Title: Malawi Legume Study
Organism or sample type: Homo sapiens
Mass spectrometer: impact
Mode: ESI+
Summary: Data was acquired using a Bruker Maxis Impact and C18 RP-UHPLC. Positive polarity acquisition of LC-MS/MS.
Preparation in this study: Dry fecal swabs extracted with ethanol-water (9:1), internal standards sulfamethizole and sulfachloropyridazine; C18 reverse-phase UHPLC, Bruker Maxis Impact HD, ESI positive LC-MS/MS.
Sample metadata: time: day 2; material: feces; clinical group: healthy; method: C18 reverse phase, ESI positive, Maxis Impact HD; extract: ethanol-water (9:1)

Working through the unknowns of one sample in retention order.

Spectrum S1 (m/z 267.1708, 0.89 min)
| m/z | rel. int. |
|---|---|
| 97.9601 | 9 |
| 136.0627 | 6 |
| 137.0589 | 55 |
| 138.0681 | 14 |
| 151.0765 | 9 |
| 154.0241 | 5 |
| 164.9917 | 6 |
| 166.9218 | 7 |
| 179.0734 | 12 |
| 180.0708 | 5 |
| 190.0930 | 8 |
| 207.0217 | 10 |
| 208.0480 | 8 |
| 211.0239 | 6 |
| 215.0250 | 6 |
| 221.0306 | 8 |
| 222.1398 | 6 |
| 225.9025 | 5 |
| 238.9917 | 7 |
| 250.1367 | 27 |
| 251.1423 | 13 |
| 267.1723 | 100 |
Tentative composition C14H23N2O3+. This scan alone may not settle the call.

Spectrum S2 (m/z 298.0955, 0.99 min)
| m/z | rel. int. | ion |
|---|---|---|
| 84.0875 | 7 |  |
| 97.0980 | 5 |  |
| 109.0754 | 7 | C6H9N2+ |
| 123.0915 | 5 | C7H11N2+ |
| 136.0609 | 100 | C5H6N5+ |
| 137.0645 | 5 |  |
| 145.0338 | 13 |  |
| 153.9960 | 5 | C6H4NO2S+ |
| 159.9482 | 6 |  |
| 203.0647 | 5 |  |
| 215.9759 | 6 |  |
| 218.9307 | 5 |  |
| 219.0323 | 6 | C9H7N4OS+ loss of C2H9NO2 |
| 230.0030 | 7 |  |
| 237.0230 | 5 |  |
| 257.2512 | 13 |  |
| 274.0847 | 6 |  |
| 274.9594 | 7 |  |
| 275.0738 | 5 |  |
| 275.1584 | 5 |  |
| 275.2644 | 12 |  |
| 298.0955 | 33 | C11H16N5O3S+ (precursor) |
Tentatively 5'-methylthioadenosine, CSCC1OC(n2cnc3c(N)ncnc32)C(O)C1O (C11H15N5O3S, [M+H]+). (p = 0.58).
Possible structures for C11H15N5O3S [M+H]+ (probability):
- 5'-methylthioadenosine, CSCC1OC(n2cnc3c(N)ncnc32)C(O)C1O: 58%
- not listed: 42%

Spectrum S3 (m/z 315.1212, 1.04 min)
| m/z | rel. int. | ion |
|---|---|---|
| 84.9576 | 5 |  |
| 101.0731 | 4 |  |
| 105.0328 | 15 | C7H5O+ |
| 112.9229 | 5 |  |
| 123.1176 | 6 |  |
| 132.0939 | 3 |  |
| 149.0193 | 3 |  |
| 149.0595 | 100 | C9H9O2+ |
| 150.0636 | 25 |  |
| 157.1039 | 8 |  |
| 187.0448 | 3 |  |
| 200.1363 | 4 |  |
| 221.0573 | 4 |  |
| 227.0519 | 4 |  |
| 239.0176 | 6 |  |
| 245.0216 | 3 |  |
| 247.9976 | 3 |  |
| 249.0632 | 3 |  |
| 256.0249 | 4 |  |
| 268.1664 | 3 |  |
| 273.0037 | 4 |  |
| 313.2271 | 3 |  |
Tentatively Diethylene glycol dibenzoate, O=C(OCCOCCOC(=O)c1ccccc1)c1ccccc1 or a related isomer (C18H18O5, [M+H]+). This scan alone may not settle the call. (p = 0.53).
Possible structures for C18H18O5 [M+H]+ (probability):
- Diethylene glycol dibenzoate, O=C(OCCOCCOC(=O)c1ccccc1)c1ccccc1: 35%
- not listed: 65%

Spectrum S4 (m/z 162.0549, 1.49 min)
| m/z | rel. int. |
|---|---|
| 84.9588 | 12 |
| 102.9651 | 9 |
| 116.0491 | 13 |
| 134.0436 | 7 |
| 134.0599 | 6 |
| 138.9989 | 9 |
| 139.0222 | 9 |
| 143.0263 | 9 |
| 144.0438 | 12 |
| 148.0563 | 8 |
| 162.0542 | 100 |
The ion is C9H8NO2+. Possibly formed in the source.

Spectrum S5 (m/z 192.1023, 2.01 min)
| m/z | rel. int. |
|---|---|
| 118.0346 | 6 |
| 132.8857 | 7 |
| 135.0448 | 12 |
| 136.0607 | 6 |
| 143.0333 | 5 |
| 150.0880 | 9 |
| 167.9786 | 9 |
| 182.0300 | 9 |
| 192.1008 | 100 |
The ion is C11H14NO2+. This scan alone may not settle the call.

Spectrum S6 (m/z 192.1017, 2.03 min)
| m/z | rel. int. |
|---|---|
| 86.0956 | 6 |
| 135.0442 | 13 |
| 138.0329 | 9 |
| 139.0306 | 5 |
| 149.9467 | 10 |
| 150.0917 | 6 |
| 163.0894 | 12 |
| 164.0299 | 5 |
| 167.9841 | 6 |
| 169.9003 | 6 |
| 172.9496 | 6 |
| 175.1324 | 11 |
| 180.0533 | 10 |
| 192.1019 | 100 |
Tentative composition C11H14NO2+. This scan alone may not settle the call.

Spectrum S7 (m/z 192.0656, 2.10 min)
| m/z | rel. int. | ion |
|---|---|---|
| 110.9723 | 3 |  |
| 123.9645 | 3 |  |
| 128.0500 | 17 | C9H6N+ loss of CH2O2 + H2O |
| 132.0432 | 10 | C8H6NO+ (piece *C1C(O)=Nc2ccccc21) |
| 146.0609 | 100 | C9H8NO+ loss of CH2O2 |
| 147.0604 | 13 |  |
| 167.9417 | 3 |  |
| 167.9780 | 4 |  |
| 174.0540 | 35 | C10H8NO2+ loss of H2O |
| 178.9945 | 5 |  |
| 192.0668 | 7 | C10H10NO3+ (precursor) |
Likely (2-oxo-2,3-dihydro-1H-indol-3-yl)acetic acid, O=C(O)CC1C(O)=Nc2ccccc21 (C10H9NO3, [M+H]+). Likely class: Indoles and derivatives. (p = 0.78).
Possible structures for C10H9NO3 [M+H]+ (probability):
- (2-oxo-2,3-dihydro-1H-indol-3-yl)acetic acid, O=C(O)CC1C(O)=Nc2ccccc21: 78%
- 4-hydroxy-1,2-dihydroquinoline-2-carboxylic acid, O=C(O)C1C=C(O)c2ccccc2N1: 3%
- not listed: 19%

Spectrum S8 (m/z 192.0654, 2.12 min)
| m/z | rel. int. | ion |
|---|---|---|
| 105.9620 | 1 |  |
| 116.9859 | 1 |  |
| 128.0491 | 8 | C9H6N+ loss of CH2O2 + H2O |
| 129.0518 | 2 |  |
| 132.0424 | 4 |  |
| 135.0333 | 2 |  |
| 146.0599 | 100 | C9H8NO+ loss of CH2O2 |
| 147.0474 | 2 |  |
| 147.0657 | 6 |  |
| 158.0183 | 1 |  |
| 167.9770 | 3 |  |
| 174.0541 | 42 | C10H8NO2+ loss of H2O |
| 181.0388 | 1 |  |
| 192.0645 | 13 | C10H10NO3+ (precursor) |
Likely (2-oxo-2,3-dihydro-1H-indol-3-yl)acetic acid, O=C(O)CC1C(O)=Nc2ccccc21 (C10H9NO3, [M+H]+). Likely class: Indoles and derivatives. (p = 0.78).
Possible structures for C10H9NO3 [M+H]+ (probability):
- (2-oxo-2,3-dihydro-1H-indol-3-yl)acetic acid, O=C(O)CC1C(O)=Nc2ccccc21: 78%
- 4-hydroxy-1,2-dihydroquinoline-2-carboxylic acid, O=C(O)C1C=C(O)c2ccccc2N1: 3%
- not listed: 19%

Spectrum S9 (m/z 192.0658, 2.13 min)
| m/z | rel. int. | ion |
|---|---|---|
| 128.0507 | 6 | C9H6N+ loss of CH2O2 + H2O |
| 132.0441 | 3 |  |
| 134.9474 | 1 |  |
| 146.0600 | 100 | C9H8NO+ loss of CH2O2 |
| 147.0630 | 10 |  |
| 149.9718 | 1 |  |
| 167.9732 | 1 |  |
| 174.0542 | 32 | C10H8NO2+ loss of H2O |
| 175.0585 | 4 |  |
| 192.0657 | 27 | C10H10NO3+ (precursor) |
Likely (2-oxo-2,3-dihydro-1H-indol-3-yl)acetic acid, O=C(O)CC1C(O)=Nc2ccccc21 (C10H9NO3, [M+H]+). (p = 0.78).
Possible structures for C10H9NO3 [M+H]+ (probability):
- (2-oxo-2,3-dihydro-1H-indol-3-yl)acetic acid, O=C(O)CC1C(O)=Nc2ccccc21: 78%
- 4-hydroxy-1,2-dihydroquinoline-2-carboxylic acid, O=C(O)C1C=C(O)c2ccccc2N1: 3%
- not listed: 19%

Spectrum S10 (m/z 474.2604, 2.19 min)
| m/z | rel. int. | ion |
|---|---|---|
| 123.0426 | 15 |  |
| 124.0495 | 1 |  |
| 165.0529 | 6 |  |
| 166.0587 | 2 |  |
| 203.0588 | 2 |  |
| 222.1131 | 72 | C12H16NO3+ (piece *CCCNC(=O)CCc1ccc(O)c(O)c1) |
| 223.1170 | 3 |  |
| 224.1217 | 2 |  |
| 236.1288 | 9 | C13H18NO3+ (piece *CCCCNC(=O)CCc1ccc(O)c(O)c1) |
| 245.1898 | 1 |  |
| 272.0076 | 1 |  |
| 293.1816 | 5 |  |
| 310.2141 | 2 |  |
| 344.9904 | 2 |  |
| 363.0194 | 2 |  |
| 375.1816 | 1 |  |
| 444.1754 | 1 |  |
| 447.2455 | 1 |  |
| 456.2478 | 2 |  |
| 457.2122 | 1 |  |
| 458.2381 | 2 |  |
| 474.2608 | 100 | C25H36N3O6+ (precursor) |
Likely Di-dihydrocaffeoyl spermidine, O=C(CCc1ccc(O)c(O)c1)NCCCCNCCCNC(=O)CCc1ccc(O)c(O)c1 (C25H35N3O6, [M+H]+). Likely class: Phenols. (p = 0.78).
Possible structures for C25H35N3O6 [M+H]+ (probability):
- Di-dihydrocaffeoyl spermidine, O=C(CCc1ccc(O)c(O)c1)NCCCCNCCCNC(=O)CCc1ccc(O)c(O)c1: 78%
- NCCCCN(CCCNC(=O)CCc1ccc(O)c(O)c1)C(=O)CCc1ccc(O)c(O)c1: 6%
- NCCCNCCCCN(C(=O)CCc1ccc(O)c(O)c1)C(=O)CCc1ccc(O)c(O)c1: 3%
- NCCCN(CCCCNC(=O)CCc1ccc(O)c(O)c1)C(=O)CCc1ccc(O)c(O)c1: 3%
- not listed: 10%

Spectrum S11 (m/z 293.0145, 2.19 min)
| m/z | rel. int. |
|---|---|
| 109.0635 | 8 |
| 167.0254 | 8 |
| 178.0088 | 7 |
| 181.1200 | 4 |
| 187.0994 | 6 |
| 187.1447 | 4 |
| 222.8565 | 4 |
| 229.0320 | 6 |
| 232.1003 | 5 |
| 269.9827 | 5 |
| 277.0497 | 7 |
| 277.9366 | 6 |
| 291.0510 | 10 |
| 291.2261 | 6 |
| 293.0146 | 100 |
Tentative composition C9H10N4NaO2S2+. This scan alone may not settle the call.

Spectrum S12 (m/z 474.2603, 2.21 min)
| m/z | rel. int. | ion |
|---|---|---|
| 112.1151 | 1 |  |
| 123.0443 | 13 | C7H7O2+ (piece *Cc1ccc(O)c(O)c1) |
| 124.0456 | 1 |  |
| 129.1338 | 1 |  |
| 151.9913 | 1 |  |
| 163.0423 | 1 |  |
| 165.0565 | 7 | C9H9O3+ (piece *C(=O)CCc1ccc(O)c(O)c1) |
| 166.0567 | 1 |  |
| 222.1138 | 49 | C12H16NO3+ (piece *CCCNC(=O)CCc1ccc(O)c(O)c1) |
| 223.1160 | 9 |  |
| 224.1054 | 1 |  |
| 236.1277 | 5 | C13H18NO3+ (piece *CCCCNC(=O)CCc1ccc(O)c(O)c1) |
| 237.1314 | 1 |  |
| 239.1372 | 1 |  |
| 292.2049 | 1 |  |
| 293.1881 | 3 |  |
| 310.2112 | 2 |  |
| 456.2116 | 1 |  |
| 456.2459 | 2 | C25H34N3O5+ loss of H2O |
| 457.2338 | 2 |  |
| 472.2491 | 1 |  |
| 474.2604 | 100 | C25H36N3O6+ (precursor) |
Likely Di-dihydrocaffeoyl spermidine, O=C(CCc1ccc(O)c(O)c1)NCCCCNCCCNC(=O)CCc1ccc(O)c(O)c1 (C25H35N3O6, [M+H]+). Likely class: Phenols. (p = 0.79).
Possible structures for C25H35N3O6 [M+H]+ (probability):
- Di-dihydrocaffeoyl spermidine, O=C(CCc1ccc(O)c(O)c1)NCCCCNCCCNC(=O)CCc1ccc(O)c(O)c1: 79%
- NCCCCN(CCCNC(=O)CCc1ccc(O)c(O)c1)C(=O)CCc1ccc(O)c(O)c1: 6%
- NCCCNCCCCN(C(=O)CCc1ccc(O)c(O)c1)C(=O)CCc1ccc(O)c(O)c1: 3%
- NCCCN(CCCCNC(=O)CCc1ccc(O)c(O)c1)C(=O)CCc1ccc(O)c(O)c1: 3%
- not listed: 9%

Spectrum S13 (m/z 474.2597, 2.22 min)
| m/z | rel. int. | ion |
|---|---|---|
| 123.0421 | 10 |  |
| 124.0462 | 1 |  |
| 163.0375 | 1 |  |
| 165.0557 | 8 | C9H9O3+ (piece *C(=O)CCc1ccc(O)c(O)c1) |
| 222.1124 | 38 | C12H16NO3+ (piece *CCCNC(=O)CCc1ccc(O)c(O)c1) |
| 223.1175 | 4 |  |
| 224.1211 | 2 |  |
| 236.1303 | 4 |  |
| 237.1302 | 1 |  |
| 254.1678 | 1 |  |
| 293.1870 | 1 |  |
| 306.2968 | 1 |  |
| 310.2117 | 1 |  |
| 456.2515 | 1 |  |
| 457.2484 | 2 |  |
| 458.2370 | 1 |  |
| 472.2371 | 2 |  |
| 474.2604 | 100 | C25H36N3O6+ (precursor) |
Likely Di-dihydrocaffeoyl spermidine, O=C(CCc1ccc(O)c(O)c1)NCCCCNCCCNC(=O)CCc1ccc(O)c(O)c1 (C25H35N3O6, [M+H]+). Likely class: Phenols. (p = 0.80).
Possible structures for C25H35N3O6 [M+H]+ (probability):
- Di-dihydrocaffeoyl spermidine, O=C(CCc1ccc(O)c(O)c1)NCCCCNCCCNC(=O)CCc1ccc(O)c(O)c1: 80%
- NCCCCN(CCCNC(=O)CCc1ccc(O)c(O)c1)C(=O)CCc1ccc(O)c(O)c1: 6%
- NCCCNCCCCN(C(=O)CCc1ccc(O)c(O)c1)C(=O)CCc1ccc(O)c(O)c1: 3%
- NCCCN(CCCCNC(=O)CCc1ccc(O)c(O)c1)C(=O)CCc1ccc(O)c(O)c1: 3%
- not listed: 8%

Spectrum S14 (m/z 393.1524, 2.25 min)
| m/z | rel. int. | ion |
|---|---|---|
| 174.9796 | 6 |  |
| 185.1140 | 6 | C6H13N6O+ |
| 185.1566 | 8 |  |
| 192.9483 | 6 |  |
| 204.0941 | 14 |  |
| 216.0878 | 100 |  |
| 217.0930 | 13 |  |
| 223.1175 | 9 |  |
| 228.1504 | 7 | C14H18N3+ |
| 229.0879 | 9 |  |
| 240.0911 | 51 |  |
| 241.0983 | 11 | C14H13N2O2+ |
| 246.0963 | 30 |  |
| 264.0234 | 7 | C10H6N3O6+ |
| 268.0838 | 13 |  |
| 272.1037 | 9 | C14H14N3O3+ |
| 300.1084 | 41 | C14H14N5O3+ loss of C2H7NO3 |
| 301.1200 | 15 |  |
| 316.1256 | 6 |  |
| 317.9913 | 9 |  |
| 333.1307 | 9 | C14H17N6O4+ loss of C2H4O2 |
| 393.1507 | 78 | C16H21N6O6+ (precursor) |
Tentative composition C16H21N6O6+. This scan alone may not settle the call. (p = 0.64).
Possible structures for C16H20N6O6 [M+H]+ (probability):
- COC(=O)NC(C(=O)OC)C(O)Cc1c(C)nc2n(C)c3nc[nH]c3c(=O)n12: 22%
- not listed: 78%

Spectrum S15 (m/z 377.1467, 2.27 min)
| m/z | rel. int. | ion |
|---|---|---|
| 172.0875 | 23 | C10H10N3+ |
| 198.0679 | 11 |  |
| 201.0393 | 5 |  |
| 216.0772 | 6 | C11H10N3O2+ |
| 237.2105 | 4 |  |
| 240.1119 | 5 | C14H14N3O+ |
| 242.0008 | 4 |  |
| 243.0872 | 70 |  |
| 244.0975 | 5 | C14H14NO3+ |
| 249.1212 | 4 |  |
| 255.0947 | 4 | C11H15N2O5+ |
| 257.0133 | 4 |  |
| 260.1006 | 4 |  |
| 288.1559 | 4 |  |
| 291.9989 | 4 |  |
| 292.0685 | 4 |  |
| 316.1819 | 4 |  |
| 316.9835 | 4 |  |
| 351.0360 | 7 |  |
| 355.0934 | 4 |  |
| 359.1573 | 6 |  |
| 377.1460 | 100 | C17H21N4O6+ (precursor) |
Tentatively Riboflavin, Cc1cc2nc3c(=O)[nH]c(=O)nc-3n(CC(O)C(O)C(O)CO)c2cc1C (C17H20N4O6, [M+H]+). Likely class: Pteridines and derivatives. (p = 0.58).
Possible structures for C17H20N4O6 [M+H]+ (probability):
- Riboflavin, Cc1cc2nc3c(=O)[nH]c(=O)nc-3n(CC(O)C(O)C(O)CO)c2cc1C: 58%
- Cc1ccc2c(nc3c(=O)[nH]c(=O)nc-3n2CC(O)C(O)C(O)CO)c1C: 9%
- Cc1ccc2nc3c(=O)[nH]c(=O)nc-3n(CC(O)C(O)C(O)CO)c2c1C: 3%
- not listed: 30%

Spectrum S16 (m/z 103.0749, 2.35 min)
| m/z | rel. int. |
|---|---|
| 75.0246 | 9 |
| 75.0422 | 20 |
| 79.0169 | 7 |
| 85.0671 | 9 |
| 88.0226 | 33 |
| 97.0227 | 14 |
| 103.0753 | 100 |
Tentative composition C5H11O2+.

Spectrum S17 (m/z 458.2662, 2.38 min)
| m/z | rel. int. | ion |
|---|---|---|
| 123.0426 | 4 |  |
| 165.0562 | 3 | C9H9O3+ |
| 200.0738 | 3 |  |
| 201.0572 | 3 |  |
| 205.1182 | 3 | C8H17N2O4+ |
| 206.1164 | 32 | C12H16NO2+ |
| 207.1306 | 4 |  |
| 220.1295 | 3 | C8H18N3O4+ |
| 221.1289 | 5 | C12H17N2O2+ |
| 222.1121 | 26 | C12H16NO3+ |
| 223.1167 | 10 |  |
| 245.0413 | 4 |  |
| 271.0485 | 3 |  |
| 275.1072 | 4 |  |
| 293.1884 | 6 |  |
| 294.2139 | 4 |  |
| 337.1062 | 3 |  |
| 346.1606 | 3 |  |
| 441.2553 | 3 |  |
| 456.2171 | 5 |  |
| 456.2590 | 7 |  |
| 458.2672 | 100 | C25H36N3O5+ (precursor) |
C25H36N3O5+; most likely C25H35N3O5 as [M+H]+. No structure assigned. This scan alone may not settle the call. (p = 0.89).
Possible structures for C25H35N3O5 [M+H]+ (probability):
- O=C(CCc1ccc(O)c(O)c1)NCCCCNCCCNC(=O)CCc1cccc(O)c1 (in silico): 13%
- O=C(CCc1ccc(O)c(O)c1)NCCCCNCCCNC(=O)CCc1ccc(O)cc1 (in silico): 3%
- not listed: 84%

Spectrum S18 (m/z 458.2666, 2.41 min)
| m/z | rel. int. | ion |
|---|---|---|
| 123.0429 | 9 |  |
| 149.0592 | 4 | C9H9O2+ |
| 163.0615 | 3 | C6H11O5+ |
| 165.0551 | 4 | C9H9O3+ |
| 179.0903 | 4 | C7H15O5+ |
| 206.1179 | 39 | C12H16NO2+ |
| 207.1151 | 4 |  |
| 220.1331 | 4 | C13H18NO2+ |
| 221.1349 | 3 | C17H17+ |
| 222.1151 | 26 |  |
| 229.1162 | 4 | C10H17N2O4+ |
| 253.0240 | 3 |  |
| 276.1768 | 3 | C20H22N+ |
| 293.1938 | 4 |  |
| 294.2129 | 4 |  |
| 295.2163 | 3 | C20H27N2+ |
| 325.0558 | 4 |  |
| 332.0211 | 3 |  |
| 433.2536 | 3 |  |
| 441.2402 | 4 | C25H33N2O5+ loss of NH3 |
| 456.2517 | 4 |  |
| 458.2630 | 100 | C25H36N3O5+ (precursor) |
C25H36N3O5+; most likely C25H35N3O5 as [M+H]+. No structure assigned. Likely class: Phenols. This scan alone may not settle the call. (p = 0.87).
Possible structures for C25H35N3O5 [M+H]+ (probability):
- O=C(CCc1ccc(O)c(O)c1)NCCCCNCCCNC(=O)CCc1cccc(O)c1 (in silico): 13%
- O=C(CCc1ccc(O)c(O)c1)NCCCCNCCCNC(=O)CCc1ccc(O)cc1 (in silico): 3%
- not listed: 84%

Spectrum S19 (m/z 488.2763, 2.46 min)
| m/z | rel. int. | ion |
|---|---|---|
| 123.0415 | 7 | C2H7N2O4+ |
| 124.0494 | 3 | C5H6N3O+ |
| 137.0611 | 7 | C8H9O2+ |
| 138.0548 | 2 | C7H8NO2+ |
| 161.0078 | 2 | C5H5O6+ |
| 165.0550 | 3 | C9H9O3+ |
| 177.1239 | 3 | C7H17N2O3+ |
| 179.0686 | 2 |  |
| 197.0198 | 3 | C7H5N2O5+ |
| 222.1144 | 16 | C12H16NO3+ |
| 236.0912 | 2 | C12H14NO4+ |
| 236.1283 | 25 | C13H18NO3+ |
| 243.1359 | 2 |  |
| 246.9240 | 2 |  |
| 265.1567 | 2 |  |
| 335.8982 | 2 |  |
| 381.1570 | 2 |  |
| 407.0315 | 2 |  |
| 416.8831 | 2 |  |
| 470.2665 | 2 | C26H36N3O5+ loss of H2O |
| 471.2706 | 3 |  |
| 488.2753 | 100 | C26H38N3O6+ (precursor) |
Tentative composition C26H38N3O6+. (p = 0.66)

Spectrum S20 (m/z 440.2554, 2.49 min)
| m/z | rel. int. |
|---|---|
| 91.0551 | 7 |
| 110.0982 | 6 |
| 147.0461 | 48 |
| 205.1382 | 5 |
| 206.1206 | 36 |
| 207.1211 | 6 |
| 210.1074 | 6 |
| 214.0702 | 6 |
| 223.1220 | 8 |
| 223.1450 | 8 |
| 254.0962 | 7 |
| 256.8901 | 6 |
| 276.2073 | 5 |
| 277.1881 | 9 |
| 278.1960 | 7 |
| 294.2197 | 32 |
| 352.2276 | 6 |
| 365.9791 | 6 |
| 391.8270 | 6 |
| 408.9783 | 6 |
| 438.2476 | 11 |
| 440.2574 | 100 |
C25H34N3O4+; most likely C25H33N3O4 as [M+H]+. No structure assigned.

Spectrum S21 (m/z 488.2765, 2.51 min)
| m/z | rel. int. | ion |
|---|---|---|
| 123.0435 | 14 | C7H7O2+ |
| 132.1010 | 4 | C6H14NO2+ |
| 135.0417 | 7 | C3H7N2O4+ |
| 137.0601 | 20 | C8H9O2+ |
| 143.0848 | 5 | C11H11+ |
| 165.0556 | 16 | C9H9O3+ |
| 222.1113 | 68 | C12H16NO3+ |
| 223.1164 | 14 |  |
| 235.9662 | 5 |  |
| 236.1295 | 20 | C13H18NO3+ |
| 237.1274 | 8 | C17H17O+ |
| 243.9321 | 6 |  |
| 250.1521 | 5 |  |
| 263.1810 | 5 | C20H23+ |
| 301.0336 | 4 |  |
| 349.1099 | 5 |  |
| 426.2497 | 4 |  |
| 439.6646 | 5 |  |
| 470.1620 | 4 |  |
| 471.2624 | 6 |  |
| 473.2644 | 4 |  |
| 488.2743 | 100 | C26H38N3O6+ (precursor) |
Tentative composition C26H38N3O6+. (p = 0.59).
Possible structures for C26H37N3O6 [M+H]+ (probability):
- O=C(CCc1ccc(O)c(O)c1)NCCCCCNCCCNC(=O)CCc1ccc(O)c(O)c1 (in silico): 6%
- CN(CCCCNC(=O)CCc1ccc(O)c(O)c1)CCCNC(=O)CCc1ccc(O)c(O)c1 (in silico): 5%
- not listed: 89%

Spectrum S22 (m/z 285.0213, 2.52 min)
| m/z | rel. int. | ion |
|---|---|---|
| 92.0487 | 25 | C6H6N+ |
| 108.0427 | 14 |  |
| 109.0504 | 2 |  |
| 120.0588 | 5 |  |
| 130.0167 | 3 |  |
| 132.0148 | 2 |  |
| 156.0117 | 100 | C6H6NO2S+ |
| 157.0132 | 6 |  |
| 157.0934 | 2 |  |
| 158.0959 | 3 |  |
| 181.1624 | 2 |  |
| 203.9155 | 2 |  |
| 227.0062 | 2 |  |
| 231.0954 | 4 |  |
| 237.9642 | 2 |  |
| 248.2456 | 2 |  |
| 251.1612 | 2 |  |
| 266.1639 | 2 |  |
| 266.2149 | 2 |  |
| 272.1306 | 2 |  |
| 283.1558 | 2 |  |
| 285.0192 | 36 | C10H10ClN4O2S+ (precursor) |
Tentative composition C10H10ClN4O2S+. This scan alone may not settle the call. (p = 0.57).
Possible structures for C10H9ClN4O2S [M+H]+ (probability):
- Sulfachloropyridazine, Nc1ccc(S(=O)(=O)Nc2ccc(Cl)nn2)cc1: 30%
- Sulfaclozine, Nc1ccc(S(=O)(=O)Nc2cncc(Cl)n2)cc1: 20%
- not listed: 50%
